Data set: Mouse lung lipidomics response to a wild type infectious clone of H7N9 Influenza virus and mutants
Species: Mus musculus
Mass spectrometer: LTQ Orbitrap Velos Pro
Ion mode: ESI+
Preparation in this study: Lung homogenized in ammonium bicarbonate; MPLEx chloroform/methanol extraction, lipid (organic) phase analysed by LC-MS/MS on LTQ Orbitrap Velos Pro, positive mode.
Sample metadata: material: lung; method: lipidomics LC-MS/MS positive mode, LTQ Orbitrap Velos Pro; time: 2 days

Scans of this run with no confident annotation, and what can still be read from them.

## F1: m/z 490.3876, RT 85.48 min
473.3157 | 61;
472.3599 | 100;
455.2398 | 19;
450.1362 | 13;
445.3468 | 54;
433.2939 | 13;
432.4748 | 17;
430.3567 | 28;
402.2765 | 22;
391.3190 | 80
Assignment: Ion formula probably C30H52NO4+. Much of the strong signal is not assigned to this ion.

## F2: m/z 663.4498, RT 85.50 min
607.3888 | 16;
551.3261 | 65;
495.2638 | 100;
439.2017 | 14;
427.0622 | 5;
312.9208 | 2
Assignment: Likely Tris(2,4-di-tert-butylphenyl)phosphate, CC(C)(C)c1ccc(OP(=O)(Oc2ccc(C(C)(C)C)cc2C(C)(C)C)Oc2ccc(C(C)(C)C)cc2C(C)(C)C)c(C(C)(C)C)c1 (C42H63O4P, [M+H]+).
Peak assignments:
439.2017 = C26H32O4P+
495.2638 = C30H40O4P+
551.3261 = C34H48O4P+
607.3888 = C38H56O4P+ (loss of C4H8)
Possible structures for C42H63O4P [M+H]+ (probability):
Tris(2,4-di-tert-butylphenyl)phosphate, CC(C)(C)c1ccc(OP(=O)(Oc2ccc(C(C)(C)C)cc2C(C)(C)C)Oc2ccc(C(C)(C)C)cc2C(C)(C)C)c(C(C)(C)C)c1, p=80%
tris(3,5-ditert-butylphenyl) phosphate, CC(C)(C)c1cc(OP(=O)(Oc2cc(C(C)(C)C)cc(C(C)(C)C)c2)Oc2cc(C(C)(C)C)cc(C(C)(C)C)c2)cc(C(C)(C)C)c1, p=4%
other, p=16%

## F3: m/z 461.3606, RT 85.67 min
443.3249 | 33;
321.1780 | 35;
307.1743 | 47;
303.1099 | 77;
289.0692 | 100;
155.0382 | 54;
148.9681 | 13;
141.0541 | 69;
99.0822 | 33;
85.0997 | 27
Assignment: Ion formula probably C29H49O4+. A better scan would help confirm this. Much of the strong signal is not assigned to this ion.

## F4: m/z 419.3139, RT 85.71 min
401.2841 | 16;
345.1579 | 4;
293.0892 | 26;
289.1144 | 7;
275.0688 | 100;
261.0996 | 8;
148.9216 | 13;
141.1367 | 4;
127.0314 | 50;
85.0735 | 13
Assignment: Ion formula probably C26H43O4+. A better scan would help confirm this. Much of the strong signal is not assigned to this ion.

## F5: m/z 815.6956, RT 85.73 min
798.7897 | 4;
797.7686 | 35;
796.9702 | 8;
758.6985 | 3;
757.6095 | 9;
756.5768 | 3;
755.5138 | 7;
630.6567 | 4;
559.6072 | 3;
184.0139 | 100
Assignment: Ion formula probably C47H96N2O6P+.

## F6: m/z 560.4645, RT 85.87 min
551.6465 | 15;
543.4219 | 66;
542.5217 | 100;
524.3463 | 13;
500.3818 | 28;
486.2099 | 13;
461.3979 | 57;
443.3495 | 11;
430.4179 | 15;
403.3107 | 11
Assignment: Ion formula probably C35H62NO4+. A better scan would help confirm this.

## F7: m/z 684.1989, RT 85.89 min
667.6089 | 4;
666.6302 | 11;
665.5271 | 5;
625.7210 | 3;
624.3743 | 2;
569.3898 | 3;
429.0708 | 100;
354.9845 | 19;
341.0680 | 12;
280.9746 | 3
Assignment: Likely siloxane background ion. A better scan would help confirm this.

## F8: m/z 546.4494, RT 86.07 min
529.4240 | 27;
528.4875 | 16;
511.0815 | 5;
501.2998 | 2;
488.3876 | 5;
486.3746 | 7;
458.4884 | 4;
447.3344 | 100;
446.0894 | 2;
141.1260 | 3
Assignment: Ion formula probably C34H60NO4+.
Peak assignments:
447.3344 = C27H45NO4+•
529.4240 = C34H57O4+ (loss of NH3)

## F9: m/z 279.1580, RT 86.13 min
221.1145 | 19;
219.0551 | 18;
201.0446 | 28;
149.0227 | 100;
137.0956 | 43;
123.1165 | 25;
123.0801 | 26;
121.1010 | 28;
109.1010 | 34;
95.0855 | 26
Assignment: Ion C16H23O4+, likely [M+H]+ of C16H22O4; structure open.
Peak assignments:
95.0855 = C7H11+
109.1010 = C8H13+
121.1010 = C9H13+
123.0801 = C8H11O+
123.1165 = C9H15+
137.0956 = C9H13O+
149.0227 = C8H5O3+
Possible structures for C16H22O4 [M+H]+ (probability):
Dibutyl phthalate, CCCCOC(=O)c1ccccc1C(=O)OCCCC, p=16%
Diisobutyl phthalate, CC(C)COC(=O)c1ccccc1C(=O)OCC(C)C, p=4%
other, p=80%

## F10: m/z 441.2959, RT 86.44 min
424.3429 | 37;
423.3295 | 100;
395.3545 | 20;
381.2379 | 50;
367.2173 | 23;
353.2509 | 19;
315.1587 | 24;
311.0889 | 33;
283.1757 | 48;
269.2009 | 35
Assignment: Ion formula probably C26H42NaO4+. This ion alone may not settle the call. Much of the strong signal is not assigned to this ion.

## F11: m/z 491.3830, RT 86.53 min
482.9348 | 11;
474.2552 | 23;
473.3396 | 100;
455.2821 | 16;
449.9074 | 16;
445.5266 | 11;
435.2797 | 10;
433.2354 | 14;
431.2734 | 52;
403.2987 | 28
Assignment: Ion formula probably C29H51N2O4+. A better scan would help confirm this. Much of the strong signal is not assigned to this ion.

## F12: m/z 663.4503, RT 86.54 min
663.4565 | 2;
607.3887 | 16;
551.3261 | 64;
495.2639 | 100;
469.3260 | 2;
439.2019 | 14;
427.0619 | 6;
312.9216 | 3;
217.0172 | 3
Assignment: Likely Tris(2,4-di-tert-butylphenyl)phosphate, CC(C)(C)c1ccc(OP(=O)(Oc2ccc(C(C)(C)C)cc2C(C)(C)C)Oc2ccc(C(C)(C)C)cc2C(C)(C)C)c(C(C)(C)C)c1 (C42H63O4P, [M+H]+).
Peak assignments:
439.2019 = C26H32O4P+
495.2639 = C30H40O4P+
551.3261 = C34H48O4P+
607.3887 = C38H56O4P+ (loss of C4H8)
663.4565 = C42H64O4P+ (precursor)
Possible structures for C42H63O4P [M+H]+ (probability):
Tris(2,4-di-tert-butylphenyl)phosphate, CC(C)(C)c1ccc(OP(=O)(Oc2ccc(C(C)(C)C)cc2C(C)(C)C)Oc2ccc(C(C)(C)C)cc2C(C)(C)C)c(C(C)(C)C)c1, p=80%
tris(3,5-ditert-butylphenyl) phosphate, CC(C)(C)c1cc(OP(=O)(Oc2cc(C(C)(C)C)cc(C(C)(C)C)c2)Oc2cc(C(C)(C)C)cc(C(C)(C)C)c2)cc(C(C)(C)C)c1, p=4%
other, p=16%

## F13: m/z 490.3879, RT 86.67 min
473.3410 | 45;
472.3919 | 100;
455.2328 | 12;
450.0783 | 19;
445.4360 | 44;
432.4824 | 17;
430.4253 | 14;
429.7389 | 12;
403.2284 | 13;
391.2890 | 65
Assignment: Ion formula probably C30H52NO4+. A better scan would help confirm this. Much of the strong signal is not assigned to this ion.

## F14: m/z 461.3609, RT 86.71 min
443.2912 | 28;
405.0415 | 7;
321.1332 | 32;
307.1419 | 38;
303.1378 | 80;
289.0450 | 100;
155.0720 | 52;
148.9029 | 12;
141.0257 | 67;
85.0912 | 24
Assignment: Ion formula probably C29H49O4+. A better scan would help confirm this. Much of the strong signal is not assigned to this ion.

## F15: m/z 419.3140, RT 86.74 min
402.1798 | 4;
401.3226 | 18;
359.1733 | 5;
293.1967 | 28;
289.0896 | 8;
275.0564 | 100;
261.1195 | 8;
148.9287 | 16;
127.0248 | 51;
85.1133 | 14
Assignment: Ion formula probably C26H43O4+. A better scan would help confirm this. Much of the strong signal is not assigned to this ion.

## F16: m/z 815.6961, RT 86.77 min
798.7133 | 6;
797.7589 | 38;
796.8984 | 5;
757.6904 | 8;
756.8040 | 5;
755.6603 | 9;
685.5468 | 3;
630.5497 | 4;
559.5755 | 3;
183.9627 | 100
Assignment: Ion formula probably C47H96N2O6P+. Much of the strong signal is not assigned to this ion.

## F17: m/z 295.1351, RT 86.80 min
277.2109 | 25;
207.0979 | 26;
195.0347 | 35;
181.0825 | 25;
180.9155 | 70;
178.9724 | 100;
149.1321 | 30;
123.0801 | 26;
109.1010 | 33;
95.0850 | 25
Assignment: Small ions: 149.1321 C11H17+, 123.0801 C8H11O+, 109.1010 C8H13+, 95.0850 C7H11+. No confident formula. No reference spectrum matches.

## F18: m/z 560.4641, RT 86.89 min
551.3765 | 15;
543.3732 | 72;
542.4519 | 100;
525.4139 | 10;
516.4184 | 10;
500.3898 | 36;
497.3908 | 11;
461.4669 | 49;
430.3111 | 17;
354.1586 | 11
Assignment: Ion formula probably C35H62NO4+.

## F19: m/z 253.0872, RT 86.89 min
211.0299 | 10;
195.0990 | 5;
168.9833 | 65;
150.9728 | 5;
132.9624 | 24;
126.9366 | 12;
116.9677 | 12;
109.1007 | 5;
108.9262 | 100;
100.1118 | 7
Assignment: Small ions: 109.1007 C8H13+. No confident formula. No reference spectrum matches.

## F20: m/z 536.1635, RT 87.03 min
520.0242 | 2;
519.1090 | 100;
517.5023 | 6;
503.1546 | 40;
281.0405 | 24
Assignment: Likely siloxane background ion. A better scan would help confirm this.

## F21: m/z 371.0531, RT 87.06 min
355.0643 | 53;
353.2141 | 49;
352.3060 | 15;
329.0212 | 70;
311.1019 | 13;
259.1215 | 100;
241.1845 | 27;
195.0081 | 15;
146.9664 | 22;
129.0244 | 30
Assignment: Likely metal adduct ion. A better scan would help confirm this.

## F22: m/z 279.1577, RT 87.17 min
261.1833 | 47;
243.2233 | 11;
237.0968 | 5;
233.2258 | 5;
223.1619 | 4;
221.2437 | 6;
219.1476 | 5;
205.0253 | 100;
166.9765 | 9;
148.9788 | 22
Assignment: Composition C16H23O4+; not identified further. A better scan would help confirm this. Much of the strong signal is not assigned to this ion.

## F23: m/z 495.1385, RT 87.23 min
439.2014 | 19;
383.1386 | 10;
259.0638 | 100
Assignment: Tentative formulas, best first: C23H28O10P+ (score 0.09, explains 78%). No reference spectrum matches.

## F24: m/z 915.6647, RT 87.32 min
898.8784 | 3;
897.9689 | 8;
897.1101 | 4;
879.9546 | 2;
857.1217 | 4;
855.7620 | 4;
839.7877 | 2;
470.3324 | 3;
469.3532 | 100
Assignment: Ion formula probably C56H92NaO8+. A better scan would help confirm this.
Peak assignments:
469.3532 = C27H49O6+

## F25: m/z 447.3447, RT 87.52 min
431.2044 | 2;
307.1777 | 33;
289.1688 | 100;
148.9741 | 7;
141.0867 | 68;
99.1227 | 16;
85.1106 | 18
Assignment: Ion formula probably C28H47O4+. Much of the strong signal is not assigned to this ion.

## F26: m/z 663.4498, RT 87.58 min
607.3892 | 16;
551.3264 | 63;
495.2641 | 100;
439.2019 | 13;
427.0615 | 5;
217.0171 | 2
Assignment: Likely Tris(2,4-di-tert-butylphenyl)phosphate, CC(C)(C)c1ccc(OP(=O)(Oc2ccc(C(C)(C)C)cc2C(C)(C)C)Oc2ccc(C(C)(C)C)cc2C(C)(C)C)c(C(C)(C)C)c1 (C42H63O4P, [M+H]+).
Peak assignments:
439.2019 = C26H32O4P+
495.2641 = C30H40O4P+
551.3264 = C34H48O4P+
607.3892 = C38H56O4P+ (loss of C4H8)
Possible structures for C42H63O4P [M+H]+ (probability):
Tris(2,4-di-tert-butylphenyl)phosphate, CC(C)(C)c1ccc(OP(=O)(Oc2ccc(C(C)(C)C)cc2C(C)(C)C)Oc2ccc(C(C)(C)C)cc2C(C)(C)C)c(C(C)(C)C)c1, p=80%
tris(3,5-ditert-butylphenyl) phosphate, CC(C)(C)c1cc(OP(=O)(Oc2cc(C(C)(C)C)cc(C(C)(C)C)c2)Oc2cc(C(C)(C)C)cc(C(C)(C)C)c2)cc(C(C)(C)C)c1, p=4%
other, p=16%

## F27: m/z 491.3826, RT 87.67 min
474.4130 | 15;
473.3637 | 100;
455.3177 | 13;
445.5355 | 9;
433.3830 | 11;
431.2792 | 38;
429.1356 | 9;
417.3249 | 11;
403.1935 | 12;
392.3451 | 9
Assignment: Ion formula probably C29H51N2O4+. A better scan would help confirm this. Much of the strong signal is not assigned to this ion.

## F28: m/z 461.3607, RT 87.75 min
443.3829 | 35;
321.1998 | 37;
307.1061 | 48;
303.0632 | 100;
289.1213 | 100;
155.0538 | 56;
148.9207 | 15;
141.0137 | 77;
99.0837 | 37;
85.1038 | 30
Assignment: Ion formula probably C29H49O4+. A better scan would help confirm this. Much of the strong signal is not assigned to this ion.

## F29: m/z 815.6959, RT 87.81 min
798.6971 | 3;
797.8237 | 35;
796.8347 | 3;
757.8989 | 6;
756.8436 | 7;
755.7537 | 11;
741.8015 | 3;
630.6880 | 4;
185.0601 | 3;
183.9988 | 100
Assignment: A weak lead: SM 42:1;O2, C47H95N2O6P, [M+H]+.
Peak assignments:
183.9988 = C3H7NO6P+

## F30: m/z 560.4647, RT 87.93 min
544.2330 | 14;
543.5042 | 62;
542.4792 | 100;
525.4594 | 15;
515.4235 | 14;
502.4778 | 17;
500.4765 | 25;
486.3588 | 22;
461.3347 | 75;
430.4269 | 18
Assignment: Ion formula probably C35H62NO4+. A better scan would help confirm this. Much of the strong signal is not assigned to this ion.

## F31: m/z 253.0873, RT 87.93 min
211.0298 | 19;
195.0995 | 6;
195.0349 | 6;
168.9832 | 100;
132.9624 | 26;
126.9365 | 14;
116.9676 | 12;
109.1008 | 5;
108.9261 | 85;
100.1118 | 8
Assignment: Small ions: 109.1008 C8H13+. No confident formula. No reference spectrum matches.

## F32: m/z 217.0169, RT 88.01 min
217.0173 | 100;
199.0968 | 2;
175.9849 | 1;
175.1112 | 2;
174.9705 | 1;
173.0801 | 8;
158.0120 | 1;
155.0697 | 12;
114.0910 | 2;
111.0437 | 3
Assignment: Neutral losses: C3H6 to 174.9705. No confident formula. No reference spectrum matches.

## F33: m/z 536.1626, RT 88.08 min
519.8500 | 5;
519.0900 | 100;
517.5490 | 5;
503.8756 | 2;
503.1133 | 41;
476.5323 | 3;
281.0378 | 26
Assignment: Likely siloxane background ion. A better scan would help confirm this.

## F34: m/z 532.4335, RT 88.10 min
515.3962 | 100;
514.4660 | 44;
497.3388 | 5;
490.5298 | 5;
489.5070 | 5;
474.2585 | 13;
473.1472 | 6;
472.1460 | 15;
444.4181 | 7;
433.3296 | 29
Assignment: Ion formula probably C33H58NO4+.
